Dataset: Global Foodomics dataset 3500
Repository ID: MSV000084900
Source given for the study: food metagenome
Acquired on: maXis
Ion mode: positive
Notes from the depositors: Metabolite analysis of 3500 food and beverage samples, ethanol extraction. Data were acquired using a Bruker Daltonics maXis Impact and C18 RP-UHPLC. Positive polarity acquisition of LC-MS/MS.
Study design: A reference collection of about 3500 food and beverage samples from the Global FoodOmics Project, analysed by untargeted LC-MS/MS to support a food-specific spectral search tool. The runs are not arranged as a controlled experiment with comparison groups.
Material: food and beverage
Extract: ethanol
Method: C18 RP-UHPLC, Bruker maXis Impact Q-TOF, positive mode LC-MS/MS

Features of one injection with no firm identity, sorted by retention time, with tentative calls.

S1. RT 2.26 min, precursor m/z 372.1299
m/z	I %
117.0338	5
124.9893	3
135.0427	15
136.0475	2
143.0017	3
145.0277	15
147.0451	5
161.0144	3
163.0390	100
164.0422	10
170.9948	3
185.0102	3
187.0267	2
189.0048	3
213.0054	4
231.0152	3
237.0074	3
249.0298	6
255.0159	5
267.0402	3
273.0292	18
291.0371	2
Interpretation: Tentatively Chlorogenic Acid, O=C(C=Cc1ccc(O)c(O)c1)OC1CC(O)(C(=O)O)CC(O)C1O or a related isomer (C16H18O9, [M+NH4]+). This ion alone may not settle the call.

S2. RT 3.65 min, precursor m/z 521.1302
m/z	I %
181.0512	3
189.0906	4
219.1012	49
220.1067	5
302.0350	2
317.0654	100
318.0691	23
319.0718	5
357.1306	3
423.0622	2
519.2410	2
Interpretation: C24H25O13+; most likely C24H24O13 as [M+H]+. No structure assigned. Class: Flavonoids.

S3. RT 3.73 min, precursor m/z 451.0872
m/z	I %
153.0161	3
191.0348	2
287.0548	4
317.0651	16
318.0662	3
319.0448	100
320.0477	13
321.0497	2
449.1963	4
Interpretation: Tentatively Myricetin-3-O-xyloside, O=c1c(OC2OCC(O)C(O)C2O)c(-c2cc(O)c(O)c(O)c2)oc2cc(O)cc(O)c12 or a related isomer (C20H18O12, [M+H]+). Class: Flavonoids.

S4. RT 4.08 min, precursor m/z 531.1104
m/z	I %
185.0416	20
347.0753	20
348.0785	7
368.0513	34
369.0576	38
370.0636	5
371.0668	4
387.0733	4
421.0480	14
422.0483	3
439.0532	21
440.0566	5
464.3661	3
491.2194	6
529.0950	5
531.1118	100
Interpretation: [M+Na]+ of C23H24O13; probably Syringetin-3-O-glucoside, COc1cc(-c2oc3cc(O)cc(O)c3c(=O)c2OC2OC(CO)C(O)C(O)C2O)cc(OC)c1O or a near isomer. Class: Flavonoids.

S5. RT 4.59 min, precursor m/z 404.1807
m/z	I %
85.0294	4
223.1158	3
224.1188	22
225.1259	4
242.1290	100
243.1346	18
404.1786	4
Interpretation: C20H26N3O6+; most likely C20H25N3O6 as [M+H]+. No structure assigned.

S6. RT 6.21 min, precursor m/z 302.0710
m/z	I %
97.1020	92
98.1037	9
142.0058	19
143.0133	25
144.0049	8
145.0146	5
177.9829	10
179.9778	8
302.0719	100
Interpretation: [M+H]+ of C14H17Cl2NO2, probably Fenhexamid, CC1(C(=O)Nc2ccc(O)c(Cl)c2Cl)CCCCC1. Class: Benzene and substituted derivatives.
Chance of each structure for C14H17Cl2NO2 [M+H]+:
  73% Fenhexamid, CC1(C(=O)Nc2ccc(O)c(Cl)c2Cl)CCCCC1
  10% CC1(C(=O)Nc2cc(Cl)c(O)c(Cl)c2)CCCCC1
  17% something else

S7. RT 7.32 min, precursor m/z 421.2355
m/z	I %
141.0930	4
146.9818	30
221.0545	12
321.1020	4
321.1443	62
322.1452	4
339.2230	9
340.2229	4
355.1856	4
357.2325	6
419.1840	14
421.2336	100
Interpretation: Ion formula probably C25H34NaO4+. This ion alone may not settle the call.

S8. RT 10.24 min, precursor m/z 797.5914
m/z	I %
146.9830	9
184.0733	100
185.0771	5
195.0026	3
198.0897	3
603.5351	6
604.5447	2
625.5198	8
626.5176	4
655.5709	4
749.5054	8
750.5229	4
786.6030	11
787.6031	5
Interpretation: Ion formula probably C45H83NO8P+.

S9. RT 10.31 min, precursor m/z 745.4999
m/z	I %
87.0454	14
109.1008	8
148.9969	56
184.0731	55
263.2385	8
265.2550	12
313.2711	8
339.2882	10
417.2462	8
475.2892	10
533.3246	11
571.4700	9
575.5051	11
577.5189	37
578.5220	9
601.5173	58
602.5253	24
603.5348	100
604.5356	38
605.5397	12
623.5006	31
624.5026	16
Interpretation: By mass alone: 109.1008 C8H13+.

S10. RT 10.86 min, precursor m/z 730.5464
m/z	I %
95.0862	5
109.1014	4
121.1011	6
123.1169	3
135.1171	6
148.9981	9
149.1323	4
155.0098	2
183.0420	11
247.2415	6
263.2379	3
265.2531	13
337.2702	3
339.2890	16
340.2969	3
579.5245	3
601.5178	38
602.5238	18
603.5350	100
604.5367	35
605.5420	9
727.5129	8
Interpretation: By mass alone: 135.1171 C10H15+, 121.1011 C9H13+, 95.0862 C7H11+.

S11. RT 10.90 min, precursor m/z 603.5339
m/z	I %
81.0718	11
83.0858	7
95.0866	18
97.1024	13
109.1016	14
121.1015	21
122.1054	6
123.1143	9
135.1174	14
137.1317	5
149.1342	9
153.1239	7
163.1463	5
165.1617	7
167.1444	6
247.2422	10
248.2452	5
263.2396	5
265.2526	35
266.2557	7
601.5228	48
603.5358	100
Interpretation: Ion formula probably C39H71O4+. This scan alone may not settle the call.

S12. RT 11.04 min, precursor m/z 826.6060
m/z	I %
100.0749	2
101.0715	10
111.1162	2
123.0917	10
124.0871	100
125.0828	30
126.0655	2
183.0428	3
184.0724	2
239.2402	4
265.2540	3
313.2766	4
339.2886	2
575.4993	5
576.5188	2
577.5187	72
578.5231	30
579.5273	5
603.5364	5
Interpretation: By mass alone: 124.0871 C6H10N3+, 123.0917 C7H11N2+, 101.0715 C4H9N2O+.

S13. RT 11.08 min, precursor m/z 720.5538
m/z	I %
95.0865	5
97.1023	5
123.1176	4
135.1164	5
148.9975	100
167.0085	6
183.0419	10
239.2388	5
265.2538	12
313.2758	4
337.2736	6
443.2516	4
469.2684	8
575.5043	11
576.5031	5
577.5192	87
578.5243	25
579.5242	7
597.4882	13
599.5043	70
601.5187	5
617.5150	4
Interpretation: Composition C39H79NO8P+; not identified further. Class: Glycerophospholipids.

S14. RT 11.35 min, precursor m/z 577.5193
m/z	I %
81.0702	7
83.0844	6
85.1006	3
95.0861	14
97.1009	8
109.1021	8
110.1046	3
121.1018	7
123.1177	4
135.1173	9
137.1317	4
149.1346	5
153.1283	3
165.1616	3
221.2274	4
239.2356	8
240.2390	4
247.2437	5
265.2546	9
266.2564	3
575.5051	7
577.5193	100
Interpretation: Ion formula probably C37H69O4+.

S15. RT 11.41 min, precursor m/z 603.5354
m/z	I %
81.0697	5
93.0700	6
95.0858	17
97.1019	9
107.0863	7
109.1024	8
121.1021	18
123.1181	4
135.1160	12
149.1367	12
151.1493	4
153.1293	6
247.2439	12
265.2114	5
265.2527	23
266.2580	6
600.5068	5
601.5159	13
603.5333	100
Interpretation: By mass alone: 107.0863 C8H11+, 97.1019 C7H13+, 95.0858 C7H11+.
